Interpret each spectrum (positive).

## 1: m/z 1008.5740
[1008.5733,100] [C46H78N11O14+ precursor] [781.4763,9] [780.4710,36] [779.4668,81] [752.4743,4] [751.4758,5] [682.4063,4] [681.4018,19] [680.3976,39] [652.4051,6] [581.3338,9] [568.3200,6] [567.3145,23] [468.2458,11] [438.2736,6] [C26H36N3O3+] [339.2030,8] [325.1851,7] [230.1142,7] [C10H12N7+] [226.1186,7] [C10H16N3O3+]
ID: Tentatively CCC(C)C(NC(=O)C(CCC(=O)O)NC(=O)C(CC(C)C)NC(=O)C(CCC(N)=O)NC(=O)C1CCCN1C(=O)C(N)C(C)C)C(=O)NC(C(=O)N1CCCC1C(=O)NC(CC(N)=O)C(=O)O)C(C)C or a related isomer (C46H77N11O14, [M+H]+). RT = 3.3 min.
Possible structures for C46H77N11O14 [M+H]+ (probability): CCC(C)C(NC(=O)C(CCC(=O)O)NC(=O)C(CC(C)C)NC(=O)C(CCC(N)=O)NC(=O)C1CCCN1C(=O)C(N)C(C)C)C(=O)NC(C(=O)N1CCCC1C(=O)NC(CC(N)=O)C(=O)O)C(C)C (0.64); other (0.36)

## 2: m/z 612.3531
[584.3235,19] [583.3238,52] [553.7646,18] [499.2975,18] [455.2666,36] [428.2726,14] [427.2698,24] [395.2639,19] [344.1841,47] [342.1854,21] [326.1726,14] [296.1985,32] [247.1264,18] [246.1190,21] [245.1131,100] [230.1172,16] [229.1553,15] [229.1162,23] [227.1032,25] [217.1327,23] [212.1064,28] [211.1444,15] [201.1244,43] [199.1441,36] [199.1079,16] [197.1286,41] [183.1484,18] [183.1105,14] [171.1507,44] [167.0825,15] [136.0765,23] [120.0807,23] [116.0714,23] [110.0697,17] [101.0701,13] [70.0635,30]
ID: By mass alone: 120.0807 C8H10N+, 101.0701 C4H9N2O+. Commonly read as 120.0807 (phenylalanine immonium), though other structures fit. RT = 3.9 min

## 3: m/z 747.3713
[633.3179,14] [632.3141,12] [C30H44N6O9+•] [583.3284,43] [555.3302,15] [487.2763,15] [C22H39N4O8+] [469.2465,36] [C30H33N2O3+] [422.1879,11] [C15H28N5O9+] [377.1934,18] [376.1857,59] [C19H26N3O5+] [372.1935,15] [344.1804,23] [C15H26N3O6+] [342.1829,13] [326.2096,14] [310.2169,11] [C21H28NO+] [310.1054,15] [284.1301,11] [C20H16N2+•] [279.1338,14] [261.1270,65] [C19H17O+] [245.1148,37] [C11H13N6O+] [244.1341,11] [234.1305,35] [233.1287,100] [C13H17N2O2+] [229.1562,37] [C14H19N3+•] [227.1026,18] [211.1451,18] [183.1504,12] [169.1352,14] [156.0761,11] [C6H10N3O2+] [147.1102,13] [136.0771,13] [126.0527,11] [C4H6N4O+•] [120.0865,13] [116.0712,22] [C5H10NO2+] [101.0718,13] [86.0955,21] [C5H12N+] [70.0654,19] [C4H8N+]
ID: C39H51N6O9+; most likely C39H50N6O9 as [M+H]+. No structure assigned. This scan alone may not settle the call. RT = 4.2 min

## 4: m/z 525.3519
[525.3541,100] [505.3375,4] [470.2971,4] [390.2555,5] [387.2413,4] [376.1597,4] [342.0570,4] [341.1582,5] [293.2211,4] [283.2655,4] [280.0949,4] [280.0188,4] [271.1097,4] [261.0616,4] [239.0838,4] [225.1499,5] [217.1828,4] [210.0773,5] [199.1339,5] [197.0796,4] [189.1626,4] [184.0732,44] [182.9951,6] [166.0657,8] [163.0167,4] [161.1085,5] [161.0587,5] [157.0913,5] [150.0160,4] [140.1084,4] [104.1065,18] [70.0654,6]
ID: By mass alone: 104.1065 C5H14NO+, 70.0654 C4H8N+. Commonly read as 104.1065 (choline), though other structures fit. RT = 7.6 min

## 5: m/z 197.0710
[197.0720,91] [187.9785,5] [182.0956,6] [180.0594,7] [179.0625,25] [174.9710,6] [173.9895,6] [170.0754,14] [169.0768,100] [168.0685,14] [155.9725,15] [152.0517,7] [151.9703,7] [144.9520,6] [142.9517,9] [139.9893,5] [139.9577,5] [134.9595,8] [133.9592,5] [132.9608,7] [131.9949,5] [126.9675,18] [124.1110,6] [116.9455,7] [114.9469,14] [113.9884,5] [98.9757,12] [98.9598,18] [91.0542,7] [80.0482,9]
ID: Mass differences fit CO to 169.0768. By mass alone: 91.0542 C7H7+. RT = 5.3 min

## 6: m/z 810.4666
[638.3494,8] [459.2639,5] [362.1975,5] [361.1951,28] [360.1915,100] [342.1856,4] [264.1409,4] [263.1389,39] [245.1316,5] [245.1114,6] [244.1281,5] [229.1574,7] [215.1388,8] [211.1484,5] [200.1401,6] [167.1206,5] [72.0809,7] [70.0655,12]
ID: By mass alone: 72.0809 C4H10N+, 70.0655 C4H8N+. RT = 4.0 min

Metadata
Mass spectrometer: impact
Sample: run type: medium control; medium: LB; setting: static 24-well plate, 37 C; time: 72 h
Dataset: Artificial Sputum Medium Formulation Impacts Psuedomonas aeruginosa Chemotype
